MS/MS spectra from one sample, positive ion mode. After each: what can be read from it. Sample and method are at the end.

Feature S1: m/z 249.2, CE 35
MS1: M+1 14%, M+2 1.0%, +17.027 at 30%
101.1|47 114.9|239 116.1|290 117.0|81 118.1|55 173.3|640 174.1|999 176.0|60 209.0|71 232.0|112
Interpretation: Tentative composition C13H29O4+. This spectrum alone may not be enough to confirm it. Elutes at 2239 s.

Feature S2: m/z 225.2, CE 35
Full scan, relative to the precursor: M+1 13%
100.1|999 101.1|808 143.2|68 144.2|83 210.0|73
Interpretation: Tentative composition C13H25N2O+. This spectrum alone may not be enough to confirm it. Elutes at 2285 s.

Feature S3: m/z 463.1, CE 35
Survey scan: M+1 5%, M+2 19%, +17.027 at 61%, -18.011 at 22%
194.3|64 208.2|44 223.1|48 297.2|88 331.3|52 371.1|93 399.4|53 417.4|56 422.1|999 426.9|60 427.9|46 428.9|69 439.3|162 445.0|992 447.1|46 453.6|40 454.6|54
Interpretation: Tentative composition C23H22F3N2O3S+. This spectrum alone may not be enough to confirm it. Elutes at 2293 s.

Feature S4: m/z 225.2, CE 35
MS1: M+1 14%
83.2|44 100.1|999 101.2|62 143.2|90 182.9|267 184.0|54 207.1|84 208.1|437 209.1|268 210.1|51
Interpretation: Tentative composition C13H25N2O+. This spectrum alone may not be enough to confirm it. Elutes at 2292 s.

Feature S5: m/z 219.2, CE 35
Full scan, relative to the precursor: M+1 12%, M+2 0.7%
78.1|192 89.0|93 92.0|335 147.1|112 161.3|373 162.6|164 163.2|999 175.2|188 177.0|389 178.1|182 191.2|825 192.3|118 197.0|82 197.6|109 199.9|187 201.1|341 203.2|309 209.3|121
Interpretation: Tentative composition C12H28OP+. This spectrum alone may not be enough to confirm it. Elutes at 2255 s.

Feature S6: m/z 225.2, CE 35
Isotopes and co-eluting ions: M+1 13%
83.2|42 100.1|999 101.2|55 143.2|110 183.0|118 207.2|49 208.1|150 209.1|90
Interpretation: Tentative composition C13H25N2O+. This spectrum alone may not be enough to confirm it. Elutes at 2289 s.

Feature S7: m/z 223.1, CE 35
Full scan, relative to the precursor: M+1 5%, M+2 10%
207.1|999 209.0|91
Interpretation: Reads as siloxane background ion. This scan alone may not settle the call. (p = 0.93). Elutes at 2242 s.

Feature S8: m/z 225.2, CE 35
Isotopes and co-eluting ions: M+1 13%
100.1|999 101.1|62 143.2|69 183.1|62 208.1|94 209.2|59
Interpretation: Tentative composition C13H25N2O+. This spectrum alone may not be enough to confirm it. Elutes at 2287 s.

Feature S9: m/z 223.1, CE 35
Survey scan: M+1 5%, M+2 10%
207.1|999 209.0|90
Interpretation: Reads as siloxane background ion. This scan alone may not settle the call. (p = 0.93). Elutes at 2244 s.

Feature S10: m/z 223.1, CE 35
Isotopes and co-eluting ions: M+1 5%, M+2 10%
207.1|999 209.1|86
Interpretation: Reads as siloxane background ion. This scan alone may not settle the call. (p = 0.93). Elutes at 2248 s.

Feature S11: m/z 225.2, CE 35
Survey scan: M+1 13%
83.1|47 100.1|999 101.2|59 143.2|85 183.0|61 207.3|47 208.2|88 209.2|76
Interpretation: [M+H]+ of C13H24N2O; best candidate, uncertain: Dicyclohexylurea, O=C(NC1CCCCC1)NC1CCCCC1. This spectrum alone may not be enough to confirm it. (p = 0.57). Elutes at 2280 s.
Candidates for C13H24N2O [M+H]+, with the chance of each: Dicyclohexylurea, O=C(NC1CCCCC1)NC1CCCCC1 (57%); none of these (43%)

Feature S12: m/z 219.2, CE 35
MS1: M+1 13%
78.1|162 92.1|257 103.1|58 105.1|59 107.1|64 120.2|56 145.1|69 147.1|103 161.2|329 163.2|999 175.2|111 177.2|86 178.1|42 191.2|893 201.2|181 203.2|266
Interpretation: Tentative composition C12H28OP+. This spectrum alone may not be enough to confirm it. Elutes at 2251 s.

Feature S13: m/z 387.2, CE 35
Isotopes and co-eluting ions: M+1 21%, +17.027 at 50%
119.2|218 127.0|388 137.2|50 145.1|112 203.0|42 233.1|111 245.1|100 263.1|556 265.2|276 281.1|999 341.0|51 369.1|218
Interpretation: Tentative composition C22H27O6+. This spectrum alone may not be enough to confirm it. Elutes at 2249 s.

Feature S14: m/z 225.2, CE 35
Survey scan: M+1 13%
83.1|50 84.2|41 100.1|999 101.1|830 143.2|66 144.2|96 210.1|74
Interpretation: [M+H]+ of C13H24N2O; best candidate, uncertain: Dicyclohexylurea, O=C(NC1CCCCC1)NC1CCCCC1. This spectrum alone may not be enough to confirm it. (p = 0.56). Elutes at 2283 s.
Candidates for C13H24N2O [M+H]+, with the chance of each: Dicyclohexylurea, O=C(NC1CCCCC1)NC1CCCCC1 (56%); none of these (44%)

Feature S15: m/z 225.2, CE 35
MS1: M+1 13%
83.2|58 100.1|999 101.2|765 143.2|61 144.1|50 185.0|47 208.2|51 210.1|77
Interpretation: [M+H]+ of C13H24N2O; best candidate, uncertain: Dicyclohexylurea, O=C(NC1CCCCC1)NC1CCCCC1. This spectrum alone may not be enough to confirm it. (p = 0.57). Elutes at 2287 s.
Candidates for C13H24N2O [M+H]+, with the chance of each: Dicyclohexylurea, O=C(NC1CCCCC1)NC1CCCCC1 (57%); none of these (43%)

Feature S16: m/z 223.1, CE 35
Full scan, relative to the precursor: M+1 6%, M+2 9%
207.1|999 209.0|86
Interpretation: Reads as siloxane background ion. This scan alone may not settle the call. (p = 0.93). Elutes at 2239 s.

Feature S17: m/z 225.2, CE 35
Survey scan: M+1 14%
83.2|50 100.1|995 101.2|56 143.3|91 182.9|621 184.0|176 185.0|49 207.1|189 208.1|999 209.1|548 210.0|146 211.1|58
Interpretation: Tentative composition C13H25N2O+. This spectrum alone may not be enough to confirm it. Elutes at 2294 s.

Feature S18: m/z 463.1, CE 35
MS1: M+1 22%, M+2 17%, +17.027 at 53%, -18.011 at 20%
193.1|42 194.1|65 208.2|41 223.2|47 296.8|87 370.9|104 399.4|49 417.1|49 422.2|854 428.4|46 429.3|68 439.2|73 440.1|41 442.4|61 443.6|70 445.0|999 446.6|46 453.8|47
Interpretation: Tentative composition C23H22F3N2O3S+. This spectrum alone may not be enough to confirm it. Elutes at 2311 s.

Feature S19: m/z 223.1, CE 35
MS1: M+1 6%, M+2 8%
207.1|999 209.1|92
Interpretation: Reads as siloxane background ion. This scan alone may not settle the call. (p = 0.93). Elutes at 2246 s.

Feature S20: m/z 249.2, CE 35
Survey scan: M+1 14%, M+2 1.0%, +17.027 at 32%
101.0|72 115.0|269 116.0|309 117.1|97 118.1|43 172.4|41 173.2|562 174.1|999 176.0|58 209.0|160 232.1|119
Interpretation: Tentative composition C13H29O4+. This spectrum alone may not be enough to confirm it. Elutes at 2241 s.

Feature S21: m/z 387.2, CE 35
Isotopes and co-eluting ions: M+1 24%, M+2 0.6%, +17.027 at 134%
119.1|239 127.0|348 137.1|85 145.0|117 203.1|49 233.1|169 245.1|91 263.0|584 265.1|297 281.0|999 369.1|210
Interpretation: Tentative composition C22H27O6+. This spectrum alone may not be enough to confirm it. Elutes at 2234 s.

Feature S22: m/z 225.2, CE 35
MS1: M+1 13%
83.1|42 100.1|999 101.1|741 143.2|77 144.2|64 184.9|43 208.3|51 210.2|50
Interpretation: [M+H]+ of C13H24N2O; best candidate, uncertain: Dicyclohexylurea, O=C(NC1CCCCC1)NC1CCCCC1. This spectrum alone may not be enough to confirm it. (p = 0.56). Elutes at 2281 s.
Candidates for C13H24N2O [M+H]+, with the chance of each: Dicyclohexylurea, O=C(NC1CCCCC1)NC1CCCCC1 (56%); none of these (44%)

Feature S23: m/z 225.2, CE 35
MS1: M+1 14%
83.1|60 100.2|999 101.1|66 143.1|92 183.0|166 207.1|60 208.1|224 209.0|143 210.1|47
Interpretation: Tentative composition C13H25N2O+. This spectrum alone may not be enough to confirm it. Elutes at 2278 s.

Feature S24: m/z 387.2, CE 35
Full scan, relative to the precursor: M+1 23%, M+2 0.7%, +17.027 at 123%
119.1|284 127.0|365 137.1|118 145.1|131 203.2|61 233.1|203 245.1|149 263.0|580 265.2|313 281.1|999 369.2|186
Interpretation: Tentative composition C22H27O6+. This spectrum alone may not be enough to confirm it. Elutes at 2232 s.

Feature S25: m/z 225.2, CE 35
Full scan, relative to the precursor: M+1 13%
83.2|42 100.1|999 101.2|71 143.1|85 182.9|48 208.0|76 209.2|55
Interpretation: Tentative composition C13H25N2O+. This spectrum alone may not be enough to confirm it. (p = 0.62). Elutes at 2285 s.
Candidates for C13H24N2O [M+H]+, with the chance of each: Dicyclohexylurea, O=C(NC1CCCCC1)NC1CCCCC1 (53%); none of these (47%)

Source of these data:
Listed for the study as a whole: Physcomitrium patens, blank sample
Acquired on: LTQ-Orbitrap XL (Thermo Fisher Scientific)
This injection: treatment: 15N treatment; organism: Physcomitrium patens; strain: Gransden
Title: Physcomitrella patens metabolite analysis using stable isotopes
